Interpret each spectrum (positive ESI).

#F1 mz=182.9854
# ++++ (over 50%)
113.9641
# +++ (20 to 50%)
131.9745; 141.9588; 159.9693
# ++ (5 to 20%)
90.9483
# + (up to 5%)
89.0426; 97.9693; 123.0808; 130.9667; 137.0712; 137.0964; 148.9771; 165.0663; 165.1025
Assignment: Likely inorganic or metal-containing ion. Retention 1.3 min.

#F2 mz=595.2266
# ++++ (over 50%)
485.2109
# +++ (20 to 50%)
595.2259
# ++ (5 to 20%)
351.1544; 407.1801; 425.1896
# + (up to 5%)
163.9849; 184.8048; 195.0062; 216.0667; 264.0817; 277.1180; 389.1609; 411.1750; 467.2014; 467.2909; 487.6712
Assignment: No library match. Ranked ion formulas (unconfirmed): C32H33F2N2O7+ (score 0.89, explains 89%). Top candidate: [M+H]+ of C32H32F2N2O7. Retention 1.3 min.

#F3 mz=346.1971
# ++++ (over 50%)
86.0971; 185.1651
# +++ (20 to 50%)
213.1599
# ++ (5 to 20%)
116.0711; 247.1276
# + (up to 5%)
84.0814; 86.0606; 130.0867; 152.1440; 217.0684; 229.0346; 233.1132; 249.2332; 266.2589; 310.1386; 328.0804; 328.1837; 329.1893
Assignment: C15H28N3O6+; most likely C15H27N3O6 as [M+H]+. No structure assigned. Likely class: Polypeptides. Retention 1.3 min.
Structure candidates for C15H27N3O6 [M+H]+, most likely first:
- Leu-Val-Asp, CC(C)CC(N)C(=O)NC(C(=O)NC(CC(=O)O)C(=O)O)C(C)C, p=30%
- Ile-Val-Asp, CCC(C)C(N)C(=O)NC(C(=O)NC(CC(=O)O)C(=O)O)C(C)C, p=10%
- none of these, p=60%
Assigned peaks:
- 213.1599 C11H21N2O2+ (C4H7NO4 lost)
- 185.1651 C10H21N2O+ (C5H7NO5 lost)
- 116.0711 C5H10NO2+
- 86.0971 C5H12N+
- 84.0814 C5H10N+

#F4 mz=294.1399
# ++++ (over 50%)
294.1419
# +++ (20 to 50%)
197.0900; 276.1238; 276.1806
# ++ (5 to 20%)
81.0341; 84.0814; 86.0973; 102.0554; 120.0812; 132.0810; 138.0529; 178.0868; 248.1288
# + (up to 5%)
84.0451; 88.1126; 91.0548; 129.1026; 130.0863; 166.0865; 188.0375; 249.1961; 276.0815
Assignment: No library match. No formula scored well. Small ions: 129.1026 C6H13N2O+, 91.0548 C7H7+, 88.1126 C5H14N+, 86.0973 C5H12N+, 84.0814 C5H10N+, 84.0451 C4H6NO+, 81.0341 C5H5O+. Retention 1.3 min.

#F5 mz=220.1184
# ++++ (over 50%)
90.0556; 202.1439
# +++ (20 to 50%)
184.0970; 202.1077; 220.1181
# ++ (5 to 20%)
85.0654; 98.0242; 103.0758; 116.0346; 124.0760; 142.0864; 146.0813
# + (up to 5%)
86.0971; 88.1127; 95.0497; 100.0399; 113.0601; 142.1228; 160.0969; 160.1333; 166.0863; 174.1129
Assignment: [M+H]+ of C9H17NO5, probably pantothenic acid, CC(C)(CO)C(O)C(=O)NCCC(=O)O. Retention 1.3 min.
Structure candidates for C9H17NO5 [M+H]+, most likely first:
- pantothenic acid, CC(C)(CO)C(O)C(=O)NCCC(=O)O, p=85%
- none of these, p=15%
Assigned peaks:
- 220.1181 C9H18NO5+ (precursor)
- 202.1077 C9H16NO4+ (H2O lost)
- 184.0970 C9H14NO3+ (2 H2O lost)
- 146.0813 C6H12NO3+ (*NC(=O)C(O)C(C)(C)CO)
- 142.0864 C7H12NO2+ (C2H6O3 lost)
- 124.0760 C7H10NO+ (C2H8O4 lost)
- 116.0346 C4H6NO3+ (*C(=O)NCCC(=O)O)
- 103.0758 C5H11O2+ (*C(O)C(C)(C)CO)
- 98.0242 C4H4NO2+ (C5H14O3 lost)
- 95.0497 C6H7O+ (C3H11NO4 lost)
- 90.0556 C3H8NO2+ (C6H10O3 lost)
- 85.0654 C5H9O+ (C4H9NO4 lost)

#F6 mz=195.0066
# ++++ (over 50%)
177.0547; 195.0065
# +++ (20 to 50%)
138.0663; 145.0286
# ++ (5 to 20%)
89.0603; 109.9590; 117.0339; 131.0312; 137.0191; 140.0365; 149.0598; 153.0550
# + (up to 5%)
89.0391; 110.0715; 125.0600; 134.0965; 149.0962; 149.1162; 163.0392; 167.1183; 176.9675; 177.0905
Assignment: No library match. No formula scored well. Retention 1.4 min.

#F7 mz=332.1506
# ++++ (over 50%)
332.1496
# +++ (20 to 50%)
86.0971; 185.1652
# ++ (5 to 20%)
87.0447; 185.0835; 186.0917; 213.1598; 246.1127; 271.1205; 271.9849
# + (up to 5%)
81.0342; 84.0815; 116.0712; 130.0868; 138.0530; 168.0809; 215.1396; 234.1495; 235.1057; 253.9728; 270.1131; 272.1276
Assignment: Tentative composition C18H22NO5+. Retention 1.4 min.
Assigned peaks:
- 332.1496 C18H22NO5+ (precursor)
- 272.1276 C16H18NO3+ (C2H4O2 lost)
- 271.1205 C16H17NO3+•
- 270.1131 C16H16NO3+ (C2H6O2 lost)
- 246.1127 C14H16NO3+ (C4H6O2 lost)
- 234.1495 C14H20NO2+ (C4H2O3 lost)
- 186.0917 C12H12NO+ (C6H10O4 lost)
- 185.0835 C12H11NO+•
- 168.0809 C12H10N+ (C6H12O5 lost)
- 130.0868 C6H12NO2+
- 116.0712 C5H10NO2+
- 87.0447 C4H7O2+
- 86.0971 C5H12N+
- 84.0815 C5H10N+
- 81.0342 C5H5O+

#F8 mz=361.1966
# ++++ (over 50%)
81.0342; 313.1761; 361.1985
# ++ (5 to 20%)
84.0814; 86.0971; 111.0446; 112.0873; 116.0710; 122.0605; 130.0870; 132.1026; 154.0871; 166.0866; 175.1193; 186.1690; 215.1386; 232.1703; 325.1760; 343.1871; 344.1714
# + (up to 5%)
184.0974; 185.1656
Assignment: Tentative composition C17H25N6O3+. A better scan would help confirm this. Retention 1.6 min.
Structure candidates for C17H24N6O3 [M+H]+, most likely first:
- N=C(N)NCCCC(N)C(=O)NC(Cc1c[nH]c2ccccc12)C(=O)O, p=26%
- tryptophylarginine, NC(N)=NCCCC(NC(=O)C(N)Cc1c[nH]c2ccccc12)C(=O)O, p=9%
- none of these, p=65%
Assigned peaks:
- 361.1985 C17H25N6O3+ (precursor)
- 344.1714 C17H22N5O3+ (NH3 lost)
- 343.1871 C17H23N6O2+ (H2O lost)
- 215.1386 C10H19N2O3+ (C7H6N4 lost)
- 185.1656 C10H21N2O+ (C7H4N4O2 lost)
- 184.0974 C9H14NO3+ (C8H11N5 lost)
- 175.1193 C6H15N4O2+ (C11H10N2O lost)
- 166.0866 C9H12NO2+ (C8H13N5O lost)
- 154.0871 C8H12NO2+
- 132.1026 C6H14NO2+
- 130.0870 C6H12NO2+
- 122.0605 C7H8NO+
- 116.0710 C5H10NO2+
- 112.0873 C5H10N3+
- 111.0446 C6H7O2+
- 86.0971 C5H12N+
- 84.0814 C5H10N+
- 81.0342 C5H5O+

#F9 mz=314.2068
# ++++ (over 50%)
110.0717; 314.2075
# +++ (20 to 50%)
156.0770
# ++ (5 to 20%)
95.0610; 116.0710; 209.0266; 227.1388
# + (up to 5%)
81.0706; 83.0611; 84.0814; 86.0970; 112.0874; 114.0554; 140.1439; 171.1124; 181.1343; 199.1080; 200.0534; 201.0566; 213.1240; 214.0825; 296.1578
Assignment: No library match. Ranked ion formulas (unconfirmed): C15H28N3O4+ (score 0.78, explains 85%). Top candidate: [M+H]+ of C15H27N3O4. Under C15H28N3O4+: peaks explained: 227.1388 C11H19N2O3+, 199.1080 C9H15N2O3+, 171.1124 C8H15N2O2+, 156.0770 C6H10N3O2+, 116.0710 C5H10NO2+, 112.0874 C5H10N3+, 110.0717 C5H8N3+, 95.0610 C5H7N2+, 84.0814 C5H10N+, 83.0611 C4H7N2+. Retention 1.6 min.

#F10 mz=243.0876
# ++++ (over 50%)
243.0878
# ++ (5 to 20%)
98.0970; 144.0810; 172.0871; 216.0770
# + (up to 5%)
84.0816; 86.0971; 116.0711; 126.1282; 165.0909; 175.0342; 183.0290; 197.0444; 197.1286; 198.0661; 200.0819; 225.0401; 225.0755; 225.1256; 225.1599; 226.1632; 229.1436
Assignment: [M+H]+ of C12H10N4O2; best candidate, uncertain: lumichrome, Cc1cc2nc3[nH]c(=O)[nH]c(=O)c3nc2cc1C. Retention 1.6 min.
Structure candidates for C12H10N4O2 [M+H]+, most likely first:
- lumichrome, Cc1cc2nc3[nH]c(=O)[nH]c(=O)c3nc2cc1C, p=58%
- 8,9-dimethyl-1H-pyrimido[5,4-c]cinnoline-2,4-dione, Cc1cc2nnc3c(=O)[nH]c(=O)[nH]c3c2cc1C, p=6%
- Cc1cc2nc3[nH]c(=O)c(=O)[nH]c3nc2cc1C, p=5%
- none of these, p=31%
Assigned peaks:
- 243.0878 C12H11N4O2+ (precursor)
- 216.0770 C11H10N3O2+ (HCN lost)
- 200.0819 C11H10N3O+ (HNCO lost)
- 198.0661 C11H8N3O+ (CH3NO lost)
- 172.0871 C10H10N3+ (C2HNO2 lost)
- 144.0810 C10H10N+ (C2HN3O2 lost)

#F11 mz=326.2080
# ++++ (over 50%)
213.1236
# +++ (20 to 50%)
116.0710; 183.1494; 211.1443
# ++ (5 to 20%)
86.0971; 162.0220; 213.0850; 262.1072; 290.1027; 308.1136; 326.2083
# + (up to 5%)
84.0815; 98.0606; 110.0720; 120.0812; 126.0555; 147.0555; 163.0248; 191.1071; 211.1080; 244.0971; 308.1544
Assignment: Tentatively Ile-Pro-Pro, CCC(C)C(N)C(=O)N1CCCC1C(=O)N1CCCC1C(=O)O or a related isomer (C16H27N3O4, [M+H]+). Likely class: Polypeptides. Retention 1.6 min.
Structure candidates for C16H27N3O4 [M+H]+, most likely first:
- Ile-Pro-Pro, CCC(C)C(N)C(=O)N1CCCC1C(=O)N1CCCC1C(=O)O, p=24%
- Leu-Pro-Pro, CC(C)CC(N)C(=O)N1CCCC1C(=O)N1CCCC1C(=O)O, p=22%
- none of these, p=54%
Assigned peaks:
- 326.2083 C16H28N3O4+ (precursor)
- 213.1236 C10H17N2O3+ (C6H11NO lost)
- 211.1443 C11H19N2O2+ (C5H9NO2 lost)
- 183.1494 C10H19N2O+ (C6H9NO3 lost)
- 126.0555 C6H8NO2+
- 116.0710 C5H10NO2+
- 98.0606 C5H8NO+
- 86.0971 C5H12N+
- 84.0815 C5H10N+

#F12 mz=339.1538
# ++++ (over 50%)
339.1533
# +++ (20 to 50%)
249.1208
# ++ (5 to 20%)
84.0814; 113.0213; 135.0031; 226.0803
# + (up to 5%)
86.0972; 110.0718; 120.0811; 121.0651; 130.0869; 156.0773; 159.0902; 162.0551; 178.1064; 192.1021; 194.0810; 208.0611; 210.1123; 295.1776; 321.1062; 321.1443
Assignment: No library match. No formula scored well. Precursor loses H2O to 321.1443. Small ions: 130.0869 C6H12NO2+, 121.0651 C8H9O+, 120.0811 C8H10N+, 86.0972 C5H12N+, 84.0814 C5H10N+. Retention 1.6 min.

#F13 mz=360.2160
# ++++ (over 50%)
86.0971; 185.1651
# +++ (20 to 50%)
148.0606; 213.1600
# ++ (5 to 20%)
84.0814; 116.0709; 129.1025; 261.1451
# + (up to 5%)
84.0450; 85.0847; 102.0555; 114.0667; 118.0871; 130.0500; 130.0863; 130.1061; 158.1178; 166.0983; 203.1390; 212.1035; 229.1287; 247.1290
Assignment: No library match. No formula scored well. Small ions: 129.1025 C6H13N2O+, 116.0709 C5H10NO2+, 86.0971 C5H12N+, 84.0814 C5H10N+. Retention 1.7 min.

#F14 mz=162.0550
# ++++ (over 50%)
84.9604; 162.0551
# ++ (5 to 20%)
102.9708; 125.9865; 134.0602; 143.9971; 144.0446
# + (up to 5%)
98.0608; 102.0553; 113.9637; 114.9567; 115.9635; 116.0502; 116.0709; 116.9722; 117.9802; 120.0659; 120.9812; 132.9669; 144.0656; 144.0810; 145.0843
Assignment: Tentative composition C9H8NO2+. Retention 1.7 min.

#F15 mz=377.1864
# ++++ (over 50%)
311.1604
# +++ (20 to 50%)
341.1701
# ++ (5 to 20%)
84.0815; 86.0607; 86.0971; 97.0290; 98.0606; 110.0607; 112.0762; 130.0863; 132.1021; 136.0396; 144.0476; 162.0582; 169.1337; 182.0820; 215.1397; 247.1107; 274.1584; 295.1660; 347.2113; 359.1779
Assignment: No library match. Ranked ion formulas (unconfirmed): C15H29N4O5S+ (score 0.12, explains 85%). Small ions: 132.1021 C6H14NO2+, 112.0762 C6H10NO+, 110.0607 C6H8NO+, 98.0606 C5H8NO+, 97.0290 C5H5O2+, 86.0971 C5H12N+, 86.0607 C4H8NO+, 84.0815 C5H10N+. Retention 1.7 min.

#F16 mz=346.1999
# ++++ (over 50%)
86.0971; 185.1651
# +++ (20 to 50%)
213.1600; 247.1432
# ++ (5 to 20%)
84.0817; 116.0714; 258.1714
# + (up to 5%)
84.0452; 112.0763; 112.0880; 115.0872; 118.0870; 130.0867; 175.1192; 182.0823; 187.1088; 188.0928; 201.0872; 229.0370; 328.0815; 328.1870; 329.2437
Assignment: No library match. No formula scored well. Small ions: 116.0714 C5H10NO2+, 86.0971 C5H12N+, 84.0817 C5H10N+. Retention 1.7 min.

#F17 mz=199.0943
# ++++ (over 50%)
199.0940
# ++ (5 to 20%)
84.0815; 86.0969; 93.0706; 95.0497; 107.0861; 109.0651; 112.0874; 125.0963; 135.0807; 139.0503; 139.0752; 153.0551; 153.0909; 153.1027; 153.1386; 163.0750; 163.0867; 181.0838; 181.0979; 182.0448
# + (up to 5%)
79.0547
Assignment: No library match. No formula scored well. Precursor loses H2O to 181.0838. Small ions: 153.1027 C8H13N2O+, 153.0551 C8H9O3+, 139.0503 C6H7N2O2+. Retention 1.8 min.

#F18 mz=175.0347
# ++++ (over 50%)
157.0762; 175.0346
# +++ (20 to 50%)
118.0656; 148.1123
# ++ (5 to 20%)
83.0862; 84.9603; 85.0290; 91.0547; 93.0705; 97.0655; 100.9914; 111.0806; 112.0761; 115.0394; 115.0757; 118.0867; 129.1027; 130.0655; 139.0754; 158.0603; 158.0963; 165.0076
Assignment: Likely inorganic or metal-containing ion. A better scan would help confirm this. Retention 1.8 min.

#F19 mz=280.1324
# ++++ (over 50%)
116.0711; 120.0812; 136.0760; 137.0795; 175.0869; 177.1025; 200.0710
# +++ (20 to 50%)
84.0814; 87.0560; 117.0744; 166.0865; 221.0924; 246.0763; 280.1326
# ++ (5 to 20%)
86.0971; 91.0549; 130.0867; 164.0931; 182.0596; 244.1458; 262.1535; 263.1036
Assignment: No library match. Ranked ion formulas (unconfirmed): C10H22N3O4S+ (score 0.75, explains 71%); C18H18NO2+ (score 0.12, explains 47%). Top candidate: [M+H]+ of C10H21N3O4S. Under C10H22N3O4S+: assigned ions: 200.0710 C4H14N3O4S+, 182.0596 C4H12N3O3S+, 177.1025 C10H13N2O+, 175.0869 C10H11N2O+, 166.0865 C9H12NO2+, 136.0760 C8H10NO+, 130.0867 C6H12NO2+, 120.0812 C8H10N+, 116.0711 C5H10NO2+, 91.0549 C7H7+, 87.0560 C3H7N2O+, 86.0971 C5H12N+, 84.0814 C5H10N+. Retention 1.8 min.

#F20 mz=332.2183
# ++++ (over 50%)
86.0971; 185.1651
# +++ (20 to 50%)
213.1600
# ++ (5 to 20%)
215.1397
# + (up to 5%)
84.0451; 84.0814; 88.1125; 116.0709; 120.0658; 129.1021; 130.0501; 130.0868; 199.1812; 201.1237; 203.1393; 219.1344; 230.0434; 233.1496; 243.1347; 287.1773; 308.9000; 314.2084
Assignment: Tentatively Leu-Val-Thr, CC(C)CC(N)C(=O)NC(C(=O)NC(C(=O)O)C(C)O)C(C)C or a related isomer (C15H29N3O5, [M+H]+). Likely class: Polypeptides. Retention 1.8 min.
Structure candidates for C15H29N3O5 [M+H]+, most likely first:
- Leu-Val-Thr, CC(C)CC(N)C(=O)NC(C(=O)NC(C(=O)O)C(C)O)C(C)C, p=9%
- Val-Leu-Thr, CC(C)CC(NC(=O)C(N)C(C)C)C(=O)NC(C(=O)O)C(C)O, p=5%
- Ile-Val-Thr, CCC(C)C(N)C(=O)NC(C(=O)NC(C(=O)O)C(C)O)C(C)C, p=4%
- none of these, p=82%
Assigned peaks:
- 314.2084 C15H28N3O4+ (H2O lost)
- 233.1496 C10H21N2O4+ (C5H9NO lost)
- 215.1397 C10H19N2O3+ (C5H11NO2 lost)
- 213.1600 C11H21N2O2+ (C4H9NO3 lost)
- 185.1651 C10H21N2O+ (C5H9NO4 lost)
- 120.0658 C4H10NO3+
- 86.0971 C5H12N+

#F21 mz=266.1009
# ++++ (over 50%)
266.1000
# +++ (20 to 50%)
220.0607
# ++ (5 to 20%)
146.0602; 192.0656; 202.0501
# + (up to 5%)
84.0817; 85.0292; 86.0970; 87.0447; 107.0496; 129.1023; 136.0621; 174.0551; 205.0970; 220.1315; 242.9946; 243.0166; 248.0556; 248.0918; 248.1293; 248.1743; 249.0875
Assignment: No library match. No formula scored well. Small ions: 86.0970 C5H12N+, 84.0817 C5H10N+. Retention 1.8 min.

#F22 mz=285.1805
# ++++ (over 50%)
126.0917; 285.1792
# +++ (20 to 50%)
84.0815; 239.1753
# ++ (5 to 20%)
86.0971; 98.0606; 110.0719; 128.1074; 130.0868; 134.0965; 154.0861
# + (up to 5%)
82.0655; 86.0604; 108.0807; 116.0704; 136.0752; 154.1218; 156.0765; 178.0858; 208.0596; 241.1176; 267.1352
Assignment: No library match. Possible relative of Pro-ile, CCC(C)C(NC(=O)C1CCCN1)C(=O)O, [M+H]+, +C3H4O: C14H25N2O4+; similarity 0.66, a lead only. Ranked ion formulas (unconfirmed): C14H25N2O4+ (score 0.88, explains 77%). Top candidate: [M+H]+ of C14H24N2O4. Under C14H25N2O4+: main product ions: 241.1176 C11H17N2O4+, 239.1753 C13H23N2O2+, 154.0861 C8H12NO2+, 134.0965 C9H12N+, 130.0868 C6H12NO2+, 128.1074 C7H14NO+, 126.0917 C7H12NO+, 108.0807 C7H10N+, 98.0606 C5H8NO+, 86.0971 C5H12N+, 84.0815 C5H10N+. Precursor loses CH2O2 to 239.1753. Retention 1.8 min.

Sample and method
Source: Mus musculus
Mass spectrometer: Q Exactive
Preparation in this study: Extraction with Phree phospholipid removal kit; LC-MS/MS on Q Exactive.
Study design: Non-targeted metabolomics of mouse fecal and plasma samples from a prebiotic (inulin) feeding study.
Extract: Phree phospholipid removal kit
Material: feces
Treatment: inulin prebiotic
Dataset: Plasma and Fecal Samples
